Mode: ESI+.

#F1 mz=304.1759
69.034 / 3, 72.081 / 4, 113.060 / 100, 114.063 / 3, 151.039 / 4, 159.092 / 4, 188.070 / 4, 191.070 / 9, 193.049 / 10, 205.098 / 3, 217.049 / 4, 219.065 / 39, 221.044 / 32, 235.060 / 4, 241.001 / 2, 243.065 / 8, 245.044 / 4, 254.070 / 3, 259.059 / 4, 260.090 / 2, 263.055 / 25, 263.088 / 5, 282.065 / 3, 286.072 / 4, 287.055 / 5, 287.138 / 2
C14H26NO6+; most likely C14H22O6 as [M+NH4]+. No structure assigned. Retention 2.6 min.
Possible structures for C14H22O6 [M+NH4]+ (probability): C=C(C)C(=O)OCCOCCOCCOC(=O)C(=C)C, p=43% | something else, p=57%
Peak assignments: 113.060 = C6H9O2+ (C8H17NO4 lost) | 191.070 = C11H11O3+ (C3H15NO3 lost)

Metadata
Organism or sample type: Alternaria
MS platform: Q Exactive
Sample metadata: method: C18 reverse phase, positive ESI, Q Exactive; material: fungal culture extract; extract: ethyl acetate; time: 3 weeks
Dataset: Chemical and Genetic Fungal Diversity
MassIVE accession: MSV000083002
